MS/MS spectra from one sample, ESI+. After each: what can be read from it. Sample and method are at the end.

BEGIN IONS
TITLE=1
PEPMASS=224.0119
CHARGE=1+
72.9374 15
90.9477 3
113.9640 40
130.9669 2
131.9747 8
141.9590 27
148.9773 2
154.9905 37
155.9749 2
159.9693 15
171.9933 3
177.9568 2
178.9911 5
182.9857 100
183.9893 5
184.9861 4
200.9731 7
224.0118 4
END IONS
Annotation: Likely inorganic or metal-containing ion. Retention time: 419 s.

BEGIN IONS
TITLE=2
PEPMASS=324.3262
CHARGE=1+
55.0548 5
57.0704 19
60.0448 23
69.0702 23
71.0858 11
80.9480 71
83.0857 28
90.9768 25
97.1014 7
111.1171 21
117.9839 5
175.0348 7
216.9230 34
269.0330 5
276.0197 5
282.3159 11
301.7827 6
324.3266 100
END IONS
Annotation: Neutral losses: C2H2O to 282.3159. Small ions: 111.1171 C8H15+, 97.1014 C7H13+, 83.0857 C6H11+, 71.0858 C5H11+, 69.0702 C5H9+, 60.0448 C2H6NO+, 57.0704 C4H9+, 55.0548 C4H7+. Retention time: 415 s.

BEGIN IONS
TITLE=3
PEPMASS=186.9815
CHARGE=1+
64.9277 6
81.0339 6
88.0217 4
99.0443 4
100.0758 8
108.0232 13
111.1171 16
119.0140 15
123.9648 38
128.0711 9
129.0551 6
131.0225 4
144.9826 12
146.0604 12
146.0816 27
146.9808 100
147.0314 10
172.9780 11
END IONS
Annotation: No annotation. Retention time: 423 s.

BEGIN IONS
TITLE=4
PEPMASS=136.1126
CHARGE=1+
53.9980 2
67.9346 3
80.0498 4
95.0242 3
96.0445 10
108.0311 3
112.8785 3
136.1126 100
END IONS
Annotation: Best ion formula, uncertain: C9H14N+. This scan alone may not settle the call. Retention time: 404 s.

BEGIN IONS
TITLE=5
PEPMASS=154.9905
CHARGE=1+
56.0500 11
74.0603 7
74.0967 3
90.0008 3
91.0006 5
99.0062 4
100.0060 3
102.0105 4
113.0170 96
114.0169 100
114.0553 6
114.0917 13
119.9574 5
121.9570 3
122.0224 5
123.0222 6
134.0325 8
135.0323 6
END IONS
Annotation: No annotation. Retention time: 421 s.

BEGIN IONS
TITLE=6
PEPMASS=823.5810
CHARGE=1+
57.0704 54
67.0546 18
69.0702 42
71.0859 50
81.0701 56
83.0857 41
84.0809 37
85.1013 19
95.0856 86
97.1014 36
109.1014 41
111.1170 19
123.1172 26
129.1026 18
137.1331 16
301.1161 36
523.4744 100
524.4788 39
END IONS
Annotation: [M+H]+ of C42H83N2O11P; a weak lead is CCCCCCCCCCCCCCC(=O)OCC(COP(=O)(O)OCC(O)COC(=O)C(N)CCCCN)OC(=O)CCCCCCCCCCCCCC or something close to it. Class: Glycerophospholipids. Retention time: 419 s.
Ranked candidates for C42H83N2O11P [M+H]+: CCCCCCCCCCCCCCC(=O)OCC(COP(=O)(O)OCC(O)COC(=O)C(N)CCCCN)OC(=O)CCCCCCCCCCCCCC, p=0.21 | CC(C)CCCCCCCCCCCC(=O)OCC(COP(=O)(O)OCC(O)COC(=O)C(N)CCCCN)OC(=O)CCCCCCCCCCCC(C)C (in silico), p=0.06 | other, p=0.73
Peak assignments: 57.0704: C4H9+ | 67.0546: C5H7+ | 69.0702: C5H9+ | 71.0859: C5H11+ | 81.0701: C6H9+ | 83.0857: C6H11+ | 84.0809: C5H10N+ | 85.1013: C6H13+ | 95.0856: C7H11+ | 97.1014: C7H13+ | 109.1014: C8H13+ | 111.1170: C8H15+ | 123.1172: C9H15+ | 129.1026: C6H13N2O+ | 137.1331: C10H17+ | 301.1161: C9H22N2O7P+

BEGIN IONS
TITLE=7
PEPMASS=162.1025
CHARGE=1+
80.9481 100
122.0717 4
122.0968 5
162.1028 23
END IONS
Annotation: Best ion formula, uncertain: C9H12N3+. This scan alone may not settle the call. Some main peaks are unassigned, so the spectrum may be mixed. Retention time: 414 s.

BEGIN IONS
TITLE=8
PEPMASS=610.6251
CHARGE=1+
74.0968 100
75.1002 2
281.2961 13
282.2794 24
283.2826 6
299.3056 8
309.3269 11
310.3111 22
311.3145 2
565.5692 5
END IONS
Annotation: Candidate ion formulas, none certain: C38H80N3O2+ (score 0.84, explains 73%). The first would be C38H79N3O2 as [M+H]+. Under C38H80N3O2+: fragment formulas: 565.5692 C36H73N2O2+, 310.3111 C20H40NO+, 309.3269 C20H41N2+, 299.3056 C18H39N2O+, 282.2794 C18H36NO+, 281.2961 C18H37N2+, 74.0968 C4H12N+. Retention time: 400 s.

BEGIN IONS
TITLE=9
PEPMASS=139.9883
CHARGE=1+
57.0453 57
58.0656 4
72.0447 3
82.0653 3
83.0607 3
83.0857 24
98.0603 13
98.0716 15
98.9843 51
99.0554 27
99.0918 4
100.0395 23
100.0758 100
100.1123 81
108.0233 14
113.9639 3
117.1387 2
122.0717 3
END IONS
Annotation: No confident match or formula. Retention time: 423 s.

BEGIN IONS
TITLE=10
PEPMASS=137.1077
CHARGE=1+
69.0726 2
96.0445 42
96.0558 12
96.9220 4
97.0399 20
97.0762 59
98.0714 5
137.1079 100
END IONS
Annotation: Small ions: 97.0762 C5H9N2+. Retention time: 416 s.

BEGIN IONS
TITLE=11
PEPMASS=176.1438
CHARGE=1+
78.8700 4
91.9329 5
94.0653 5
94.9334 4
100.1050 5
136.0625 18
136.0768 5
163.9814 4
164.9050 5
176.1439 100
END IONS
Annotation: Best ion formula, uncertain: C12H18N+. This scan alone may not settle the call. Retention time: 404 s.

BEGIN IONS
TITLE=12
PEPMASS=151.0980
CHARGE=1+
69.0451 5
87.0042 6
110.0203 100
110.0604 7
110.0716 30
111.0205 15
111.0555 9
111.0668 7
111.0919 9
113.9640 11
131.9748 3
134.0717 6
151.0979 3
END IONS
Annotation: Best ion formula, uncertain: C7H11N4+. Some main peaks are unassigned, so the spectrum may be mixed. Retention time: 415 s.

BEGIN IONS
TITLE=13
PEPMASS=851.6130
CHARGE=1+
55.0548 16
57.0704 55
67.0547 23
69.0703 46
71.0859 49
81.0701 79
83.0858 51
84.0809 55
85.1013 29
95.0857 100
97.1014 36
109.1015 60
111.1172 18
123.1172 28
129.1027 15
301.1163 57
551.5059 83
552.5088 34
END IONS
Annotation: Best ion formula, uncertain: C44H88N2O11P+. Retention time: 418 s.
Ranked candidates for C44H87N2O11P [M+H]+: CCCCCCCCCCCCCCCCC(=O)OCC(COP(=O)(O)OCC(O)COC(=O)C(N)CCCCN)OC(=O)CCCCCCCCCCCCCC, p=0.19 | CCC(C)CCCCCCCCCCCCC(=O)OCC(COP(=O)(O)OCC(O)COC(=O)C(N)CCCCN)OC(=O)CCCCCCCCCCC(C)CC, p=0.09 | CCCCCCCCCCCCCCCCC(=O)OC(COC(=O)CCCCCCCCCCCCCC)COP(=O)(O)OCC(O)COC(=O)C(N)CCCCN (in silico), p=0.04 | CCCCCCCCCCCCCCCC(=O)OCC(COP(=O)(O)OCC(O)COC(=O)C(N)CCCCN)OC(=O)CCCCCCCCCCCCCCC, p=0.04 | other, p=0.64
Peak assignments: 55.0548: C4H7+ | 57.0704: C4H9+ | 67.0547: C5H7+ | 69.0703: C5H9+ | 71.0859: C5H11+ | 81.0701: C6H9+ | 83.0858: C6H11+ | 84.0809: C5H10N+ | 85.1013: C6H13+ | 95.0857: C7H11+ | 97.1014: C7H13+ | 109.1015: C8H13+ | 111.1172: C8H15+ | 123.1172: C9H15+ | 129.1027: C6H13N2O+ | 301.1163: C9H22N2O7P+

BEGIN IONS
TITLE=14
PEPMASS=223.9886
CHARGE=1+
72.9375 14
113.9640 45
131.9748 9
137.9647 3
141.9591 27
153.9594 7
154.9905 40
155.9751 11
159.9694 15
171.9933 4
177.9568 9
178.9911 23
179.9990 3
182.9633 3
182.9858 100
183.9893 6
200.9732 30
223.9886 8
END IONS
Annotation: Likely inorganic or metal-containing ion. Retention time: 418 s.

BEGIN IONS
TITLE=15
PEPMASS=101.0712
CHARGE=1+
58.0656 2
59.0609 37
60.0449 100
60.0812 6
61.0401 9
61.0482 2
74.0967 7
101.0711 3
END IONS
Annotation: Best ion formula, uncertain: C4H9N2O+. Retention time: 408 s.
Peak assignments: 59.0609: C2H7N2+ | 60.0449: C2H6NO+ | 101.0711: C4H9N2O+ precursor

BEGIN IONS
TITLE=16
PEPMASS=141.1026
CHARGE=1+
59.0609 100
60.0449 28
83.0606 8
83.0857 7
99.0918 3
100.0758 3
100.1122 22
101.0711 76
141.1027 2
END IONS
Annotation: C7H13N2O+; most likely C7H12N2O as [M+H]+. No structure assigned. Retention time: 411 s.
Peak assignments: 59.0609: C2H7N2+ | 60.0449: C2H6NO+ | 83.0606: C4H7N2+ | 83.0857: C6H11+ | 101.0711: C4H9N2O+ | 141.1027: C7H13N2O+ precursor

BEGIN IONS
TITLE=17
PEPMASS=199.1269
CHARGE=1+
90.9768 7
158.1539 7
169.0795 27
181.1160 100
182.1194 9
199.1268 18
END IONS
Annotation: Neutral losses: H2O to 181.1160. Retention time: 412 s.

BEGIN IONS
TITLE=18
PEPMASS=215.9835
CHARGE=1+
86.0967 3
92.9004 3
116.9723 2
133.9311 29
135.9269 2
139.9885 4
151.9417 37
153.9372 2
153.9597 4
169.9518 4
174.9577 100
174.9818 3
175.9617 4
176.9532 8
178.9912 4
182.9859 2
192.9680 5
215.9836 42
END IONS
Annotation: Likely inorganic or metal-containing ion. Retention time: 423 s.

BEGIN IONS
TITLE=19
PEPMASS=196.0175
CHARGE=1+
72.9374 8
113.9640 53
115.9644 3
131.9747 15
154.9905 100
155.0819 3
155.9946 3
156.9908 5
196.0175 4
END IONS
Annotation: Likely inorganic or metal-containing ion. Retention time: 420 s.

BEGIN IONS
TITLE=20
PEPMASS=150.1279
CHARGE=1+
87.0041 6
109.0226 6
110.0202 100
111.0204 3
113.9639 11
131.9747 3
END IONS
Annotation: Best ion formula, uncertain: C10H16N+. This spectrum alone may not be enough to confirm it. Some main peaks are unassigned, so the spectrum may be mixed. Retention time: 417 s.

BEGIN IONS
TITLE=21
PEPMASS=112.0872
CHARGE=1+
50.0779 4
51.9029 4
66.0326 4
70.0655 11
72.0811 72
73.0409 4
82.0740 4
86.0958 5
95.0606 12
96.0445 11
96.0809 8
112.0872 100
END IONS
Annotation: Best ion formula, uncertain: C5H10N3+. This spectrum alone may not be enough to confirm it. Retention time: 403 s.
Ranked candidates for C5H9N3 [M+H]+: 2,5-dihydropyrrole-1-carboximidamide, N=C(N)N1CC=CC1, p=0.10 | Histamine, NCCc1c[nH]cn1, p=0.09 | other, p=0.81
Peak assignments: 70.0655: C4H8N+ | 72.0811: C4H10N+ | 95.0606: C5H7N2+ | 112.0872: C5H10N3+ precursor

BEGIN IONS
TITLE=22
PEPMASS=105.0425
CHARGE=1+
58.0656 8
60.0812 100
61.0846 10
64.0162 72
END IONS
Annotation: Best ion formula, uncertain: C4H6N2Na+. This scan alone may not settle the call. Retention time: 407 s.

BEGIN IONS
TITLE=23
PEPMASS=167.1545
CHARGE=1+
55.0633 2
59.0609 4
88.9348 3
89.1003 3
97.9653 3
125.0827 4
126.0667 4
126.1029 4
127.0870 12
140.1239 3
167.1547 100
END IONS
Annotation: Small ions: 59.0609 C2H7N2+. Retention time: 409 s.

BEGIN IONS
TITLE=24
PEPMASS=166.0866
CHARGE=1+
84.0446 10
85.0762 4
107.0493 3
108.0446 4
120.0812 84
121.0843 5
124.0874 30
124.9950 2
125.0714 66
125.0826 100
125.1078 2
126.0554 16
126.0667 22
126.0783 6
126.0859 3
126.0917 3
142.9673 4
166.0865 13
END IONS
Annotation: C9H12NO2+; most likely C9H11NO2 as [M+H]+. No structure assigned. Retention time: 419 s.

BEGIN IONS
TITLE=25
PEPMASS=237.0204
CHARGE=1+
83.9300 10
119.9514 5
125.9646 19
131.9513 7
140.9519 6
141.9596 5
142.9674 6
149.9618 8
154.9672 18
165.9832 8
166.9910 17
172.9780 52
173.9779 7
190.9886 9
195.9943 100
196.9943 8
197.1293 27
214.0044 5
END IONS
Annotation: Likely inorganic or metal-containing ion. Retention time: 424 s.

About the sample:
Source: Staphylococcus aureus
Mass spectrometer: Q Exactive
Preparation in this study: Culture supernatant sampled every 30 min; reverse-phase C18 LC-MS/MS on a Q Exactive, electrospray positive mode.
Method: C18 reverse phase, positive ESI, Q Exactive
Time: 60 min
Material: culture supernatant
Strain: USA300
Medium: RPMI + 10% LB
Study: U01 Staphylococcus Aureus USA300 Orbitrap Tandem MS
Tags: RPMI, CA-MHB, Exometabolomics
